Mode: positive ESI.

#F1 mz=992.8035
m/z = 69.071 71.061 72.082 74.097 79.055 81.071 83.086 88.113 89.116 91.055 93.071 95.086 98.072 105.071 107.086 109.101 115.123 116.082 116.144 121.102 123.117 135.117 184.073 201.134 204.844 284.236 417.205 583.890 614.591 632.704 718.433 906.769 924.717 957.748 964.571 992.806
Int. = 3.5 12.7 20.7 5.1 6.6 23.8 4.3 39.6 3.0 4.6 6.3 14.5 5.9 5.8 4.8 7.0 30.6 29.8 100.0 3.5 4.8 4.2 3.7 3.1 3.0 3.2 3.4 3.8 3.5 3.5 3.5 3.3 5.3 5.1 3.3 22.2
Fragments with one fitting formula: 116.144 C7H18N+, 116.082 C4H10N3O+, 115.123 C6H15N2+, 109.101 C8H13+, 105.071 C8H9+, 95.086 C7H11+, 93.071 C7H9+, 88.113 C5H14N+, 81.071 C6H9+, 79.055 C6H7+, 74.097 C4H12N+, 72.082 C4H10N+, 71.061 C3H7N2+. No formula scored well. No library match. It comes off at 12.3 min.

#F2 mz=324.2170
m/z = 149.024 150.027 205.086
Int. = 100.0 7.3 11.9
Tentatively 2-O-(3-methylbutyl) 1-O-pentyl benzene-1,2-dicarboxylate, CCCCCOC(=O)c1ccccc1C(=O)OCCC(C)C or a related isomer (C18H26O4, [M+NH4]+). Estimated probability 0.51. It comes off at 12.4 min.
Fragment ions: 149.024 C8H5O3+ (loss of C10H25NO)

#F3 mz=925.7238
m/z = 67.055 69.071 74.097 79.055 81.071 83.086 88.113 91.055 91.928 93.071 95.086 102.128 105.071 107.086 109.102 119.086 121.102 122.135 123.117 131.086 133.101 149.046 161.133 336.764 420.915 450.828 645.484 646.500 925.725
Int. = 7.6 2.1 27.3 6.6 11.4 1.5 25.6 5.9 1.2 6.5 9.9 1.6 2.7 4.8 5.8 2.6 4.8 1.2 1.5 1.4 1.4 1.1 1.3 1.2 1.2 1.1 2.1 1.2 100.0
Ion formula C59H98NaO6+; adduct and structure open. Likely class: Glycerolipids. Estimated probability 0.97. It comes off at 12.4 min.
Fragment ions: 67.055 C5H7+ | 69.071 C5H9+ | 79.055 C6H7+ | 81.071 C6H9+ | 83.086 C6H11+ | 91.055 C7H7+ | 93.071 C7H9+ | 95.086 C7H11+ | 105.071 C8H9+ | 107.086 C8H11+ | 109.102 C8H13+ | 119.086 C9H11+ | 121.102 C9H13+ | 123.117 C9H15+ | 131.086 C10H11+ | 133.101 C10H13+ | 161.133 C12H17+ | 925.725 C59H98NaO6+ (precursor)

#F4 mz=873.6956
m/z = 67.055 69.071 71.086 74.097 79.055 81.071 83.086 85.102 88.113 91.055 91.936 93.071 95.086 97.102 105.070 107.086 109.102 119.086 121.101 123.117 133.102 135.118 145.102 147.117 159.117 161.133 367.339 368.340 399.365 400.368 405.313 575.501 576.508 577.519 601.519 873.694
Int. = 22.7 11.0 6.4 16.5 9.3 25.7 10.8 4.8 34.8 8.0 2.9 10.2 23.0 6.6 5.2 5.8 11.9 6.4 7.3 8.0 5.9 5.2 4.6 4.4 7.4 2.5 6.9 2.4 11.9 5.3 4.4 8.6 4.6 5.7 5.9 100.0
Ion formula C55H94NaO6+; adduct and structure open. Likely class: Glycerolipids. This scan alone may not settle the call. Estimated probability 0.92. It comes off at 12.4 min.
Fragment ions: 67.055 C5H7+ | 69.071 C5H9+ | 71.086 C5H11+ | 79.055 C6H7+ | 81.071 C6H9+ | 83.086 C6H11+ | 85.102 C6H13+ | 91.055 C7H7+ | 93.071 C7H9+ | 95.086 C7H11+ | 97.102 C7H13+ | 105.070 C8H9+ | 107.086 C8H11+ | 109.102 C8H13+ | 119.086 C9H11+ | 121.101 C9H13+ | 123.117 C9H15+ | 133.102 C10H13+ | 135.118 C10H15+ | 145.102 C11H13+ | 147.117 C11H15+ | 159.117 C12H15+ | 161.133 C12H17+ | 367.339 C27H43+ | 399.365 C28H47O+ | 405.313 C27H42NaO+ | 575.501 C35H68NaO4+ | 873.694 C55H94NaO6+ (precursor)

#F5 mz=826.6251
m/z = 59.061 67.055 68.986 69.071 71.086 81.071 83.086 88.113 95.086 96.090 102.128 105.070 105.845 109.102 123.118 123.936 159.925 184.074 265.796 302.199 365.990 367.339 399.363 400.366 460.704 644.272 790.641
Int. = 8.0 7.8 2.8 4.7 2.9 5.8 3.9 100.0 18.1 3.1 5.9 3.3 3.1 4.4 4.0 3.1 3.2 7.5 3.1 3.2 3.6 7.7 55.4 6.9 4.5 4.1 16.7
Fragments with one fitting formula: 102.128 C6H16N+, 95.086 C7H11+, 88.113 C5H14N+, 81.071 C6H9+, 67.055 C5H7+, 59.061 C2H7N2+. No formula scored well. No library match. It comes off at 12.4 min.

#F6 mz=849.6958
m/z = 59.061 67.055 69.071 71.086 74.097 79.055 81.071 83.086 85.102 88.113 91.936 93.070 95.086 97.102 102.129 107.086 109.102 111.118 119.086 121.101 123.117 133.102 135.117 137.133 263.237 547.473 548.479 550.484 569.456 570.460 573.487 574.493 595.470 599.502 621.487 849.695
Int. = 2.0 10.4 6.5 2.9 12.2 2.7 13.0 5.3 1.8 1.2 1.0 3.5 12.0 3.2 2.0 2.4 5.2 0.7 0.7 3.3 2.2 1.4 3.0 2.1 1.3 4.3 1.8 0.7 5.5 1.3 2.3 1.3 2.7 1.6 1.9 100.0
Tentative composition C53H94NaO6+. It comes off at 12.5 min.
Fragment ions: 67.055 C5H7+ | 69.071 C5H9+ | 71.086 C5H11+ | 79.055 C6H7+ | 81.071 C6H9+ | 83.086 C6H11+ | 85.102 C6H13+ | 93.070 C7H9+ | 95.086 C7H11+ | 97.102 C7H13+ | 107.086 C8H11+ | 109.102 C8H13+ | 111.118 C8H15+ | 119.086 C9H11+ | 121.101 C9H13+ | 123.117 C9H15+ | 133.102 C10H13+ | 135.117 C10H15+ | 137.133 C10H17+ | 263.237 C18H31O+ | 573.487 C35H66NaO4+ | 595.470 C37H64NaO4+ | 599.502 C37H68NaO4+ | 621.487 C39H66NaO4+ | 849.695 C53H94NaO6+ (precursor)

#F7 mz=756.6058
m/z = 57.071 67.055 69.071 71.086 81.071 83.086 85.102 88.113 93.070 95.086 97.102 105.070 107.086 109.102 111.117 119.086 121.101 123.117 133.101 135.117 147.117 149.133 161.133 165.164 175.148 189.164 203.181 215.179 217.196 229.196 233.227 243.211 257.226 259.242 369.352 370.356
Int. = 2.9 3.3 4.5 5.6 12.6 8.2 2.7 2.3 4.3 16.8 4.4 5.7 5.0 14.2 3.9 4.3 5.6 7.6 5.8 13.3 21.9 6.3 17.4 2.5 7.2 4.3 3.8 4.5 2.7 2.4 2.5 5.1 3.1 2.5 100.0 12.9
Fragments with one fitting formula: 161.133 C12H17+, 149.133 C11H17+, 147.117 C11H15+, 135.117 C10H15+, 133.101 C10H13+, 123.117 C9H15+, 121.101 C9H13+, 109.102 C8H13+, 107.086 C8H11+, 105.070 C8H9+, 95.086 C7H11+, 83.086 C6H11+, 81.071 C6H9+, 71.086 C5H11+. No formula scored well. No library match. It comes off at 12.5 min.

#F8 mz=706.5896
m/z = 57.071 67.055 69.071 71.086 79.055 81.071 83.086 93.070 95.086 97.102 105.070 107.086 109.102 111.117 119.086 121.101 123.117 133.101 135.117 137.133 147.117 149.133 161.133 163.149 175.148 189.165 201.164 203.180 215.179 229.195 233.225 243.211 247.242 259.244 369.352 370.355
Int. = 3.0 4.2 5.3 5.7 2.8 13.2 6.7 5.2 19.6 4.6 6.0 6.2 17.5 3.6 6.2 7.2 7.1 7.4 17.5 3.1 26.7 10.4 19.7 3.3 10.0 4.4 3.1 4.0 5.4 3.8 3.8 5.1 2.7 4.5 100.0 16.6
Fragments with one fitting formula: 161.133 C12H17+, 149.133 C11H17+, 147.117 C11H15+, 135.117 C10H15+, 133.101 C10H13+, 123.117 C9H15+, 121.101 C9H13+, 119.086 C9H11+, 109.102 C8H13+, 107.086 C8H11+, 105.070 C8H9+, 95.086 C7H11+, 93.070 C7H9+, 83.086 C6H11+, 81.071 C6H9+, 71.086 C5H11+, 69.071 C5H9+. Formula candidates: C45H76N3O3+ (97% of fragment height). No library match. It comes off at 12.5 min.

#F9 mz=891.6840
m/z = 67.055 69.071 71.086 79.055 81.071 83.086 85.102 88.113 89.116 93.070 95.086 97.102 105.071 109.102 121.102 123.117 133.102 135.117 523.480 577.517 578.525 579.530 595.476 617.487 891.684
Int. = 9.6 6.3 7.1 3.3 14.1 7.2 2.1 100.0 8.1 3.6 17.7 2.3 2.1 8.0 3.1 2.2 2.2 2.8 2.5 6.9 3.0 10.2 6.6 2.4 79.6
Ion formula C55H96KO6+; adduct and structure open. Another ion of the same compound would help confirm this. It comes off at 12.5 min.

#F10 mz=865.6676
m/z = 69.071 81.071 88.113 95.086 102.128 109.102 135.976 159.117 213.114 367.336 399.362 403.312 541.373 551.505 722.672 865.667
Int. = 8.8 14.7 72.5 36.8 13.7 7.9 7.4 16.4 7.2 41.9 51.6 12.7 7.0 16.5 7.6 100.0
Tentative composition C53H94KO6+. Another ion of the same compound would help confirm this. Estimated probability 0.63. It comes off at 12.5 min.
Fragment ions: 69.071 C5H9+ | 81.071 C6H9+ | 95.086 C7H11+ | 109.102 C8H13+ | 159.117 C12H15+ | 367.336 C27H43+ | 399.362 C28H47O+ | 551.505 C35H67O4+ | 865.667 C53H94KO6+ (precursor)

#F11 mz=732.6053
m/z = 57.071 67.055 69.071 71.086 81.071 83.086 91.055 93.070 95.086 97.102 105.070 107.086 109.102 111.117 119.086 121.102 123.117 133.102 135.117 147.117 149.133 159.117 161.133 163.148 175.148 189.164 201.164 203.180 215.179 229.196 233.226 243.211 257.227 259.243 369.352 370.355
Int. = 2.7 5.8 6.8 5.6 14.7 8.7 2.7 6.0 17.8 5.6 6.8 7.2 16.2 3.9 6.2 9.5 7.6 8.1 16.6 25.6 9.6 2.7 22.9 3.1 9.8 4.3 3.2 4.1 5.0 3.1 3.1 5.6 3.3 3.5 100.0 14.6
Fragments with one fitting formula: 161.133 C12H17+, 149.133 C11H17+, 147.117 C11H15+, 135.117 C10H15+, 133.102 C10H13+, 123.117 C9H15+, 121.102 C9H13+, 119.086 C9H11+, 109.102 C8H13+, 107.086 C8H11+, 105.070 C8H9+, 97.102 C7H13+, 95.086 C7H11+, 93.070 C7H9+, 83.086 C6H11+, 81.071 C6H9+, 71.086 C5H11+, 69.071 C5H9+, 67.055 C5H7+. No formula scored well. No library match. It comes off at 12.5 min.

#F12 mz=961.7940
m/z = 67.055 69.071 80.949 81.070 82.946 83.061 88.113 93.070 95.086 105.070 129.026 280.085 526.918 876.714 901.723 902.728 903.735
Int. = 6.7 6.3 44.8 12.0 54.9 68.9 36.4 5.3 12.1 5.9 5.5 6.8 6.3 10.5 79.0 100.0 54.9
Tentative composition C54H110N2O9P+. This scan alone may not settle the call. Estimated probability 0.70. It comes off at 12.5 min.
Fragment ions: 67.055 C5H7+ | 69.071 C5H9+ | 81.070 C6H9+ | 83.061 C4H7N2+ | 88.113 C5H14N+ | 93.070 C7H9+ | 95.086 C7H11+ | 105.070 C8H9+ | 902.728 C51H101NO9P+ (loss of C3H9N)

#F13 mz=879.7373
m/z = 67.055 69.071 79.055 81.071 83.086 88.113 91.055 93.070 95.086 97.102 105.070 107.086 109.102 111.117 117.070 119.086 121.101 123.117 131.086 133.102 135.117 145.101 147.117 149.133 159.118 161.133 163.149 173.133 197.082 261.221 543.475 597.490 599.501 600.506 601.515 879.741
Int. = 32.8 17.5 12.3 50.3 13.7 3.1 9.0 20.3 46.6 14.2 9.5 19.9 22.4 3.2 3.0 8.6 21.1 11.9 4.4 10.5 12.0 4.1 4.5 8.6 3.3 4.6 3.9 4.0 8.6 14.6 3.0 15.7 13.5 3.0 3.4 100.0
C55H100NaO6+; most likely C55H100O6 as [M+Na]+. No structure assigned. Likely class: Glycerolipids. Estimated probability 0.89. It comes off at 12.6 min.
Fragment ions: 67.055 C5H7+ | 69.071 C5H9+ | 79.055 C6H7+ | 81.071 C6H9+ | 83.086 C6H11+ | 91.055 C7H7+ | 93.070 C7H9+ | 95.086 C7H11+ | 97.102 C7H13+ | 105.070 C8H9+ | 107.086 C8H11+ | 109.102 C8H13+ | 111.117 C8H15+ | 117.070 C9H9+ | 119.086 C9H11+ | 121.101 C9H13+ | 123.117 C9H15+ | 131.086 C10H11+ | 133.102 C10H13+ | 135.117 C10H15+ | 145.101 C11H13+ | 147.117 C11H15+ | 149.133 C11H17+ | 159.118 C12H15+ | 161.133 C12H17+ | 163.149 C12H19+ | 173.133 C13H17+ | 197.082 C10H13O4+ | 543.475 C34H64NaO3+ | 599.501 C37H68NaO4+ | 879.741 C55H100NaO6+ (precursor)

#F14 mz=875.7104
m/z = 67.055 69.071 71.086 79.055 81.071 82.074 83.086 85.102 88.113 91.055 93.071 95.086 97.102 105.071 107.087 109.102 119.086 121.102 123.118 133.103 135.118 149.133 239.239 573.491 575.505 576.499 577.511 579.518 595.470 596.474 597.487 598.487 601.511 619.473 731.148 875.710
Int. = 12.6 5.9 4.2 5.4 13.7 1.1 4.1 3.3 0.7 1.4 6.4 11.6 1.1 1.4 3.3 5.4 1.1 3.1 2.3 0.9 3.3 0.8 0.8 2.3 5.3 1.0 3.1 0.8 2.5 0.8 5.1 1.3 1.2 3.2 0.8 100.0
Tentative composition C55H96NaO6+. It comes off at 12.6 min.
Fragment ions: 67.055 C5H7+ | 69.071 C5H9+ | 71.086 C5H11+ | 79.055 C6H7+ | 81.071 C6H9+ | 83.086 C6H11+ | 85.102 C6H13+ | 91.055 C7H7+ | 93.071 C7H9+ | 95.086 C7H11+ | 97.102 C7H13+ | 105.071 C8H9+ | 107.087 C8H11+ | 109.102 C8H13+ | 119.086 C9H11+ | 121.102 C9H13+ | 123.118 C9H15+ | 133.103 C10H13+ | 135.118 C10H15+ | 149.133 C11H17+ | 573.491 C37H65O4+ | 595.470 C37H64NaO4+ | 597.487 C37H66NaO4+ | 619.473 C39H64NaO4+ | 875.710 C55H96NaO6+ (precursor)

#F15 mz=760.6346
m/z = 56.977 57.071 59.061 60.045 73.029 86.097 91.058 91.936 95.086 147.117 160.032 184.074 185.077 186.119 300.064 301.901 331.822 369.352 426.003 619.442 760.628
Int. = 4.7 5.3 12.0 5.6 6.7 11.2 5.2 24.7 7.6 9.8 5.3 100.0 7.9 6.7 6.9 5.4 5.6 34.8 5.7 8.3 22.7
Fragments with one fitting formula: 147.117 C11H15+, 95.086 C7H11+, 86.097 C5H12N+, 73.029 C3H5O2+, 60.045 C2H6NO+, 59.061 C2H7N2+. No formula scored well. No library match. It comes off at 12.6 min.

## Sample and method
Source: Homo sapiens
Study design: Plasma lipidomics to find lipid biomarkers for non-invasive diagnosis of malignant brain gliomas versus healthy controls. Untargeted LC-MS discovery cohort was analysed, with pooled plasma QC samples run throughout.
Material: plasma
Extract: chloroform/methanol (2:1)
Data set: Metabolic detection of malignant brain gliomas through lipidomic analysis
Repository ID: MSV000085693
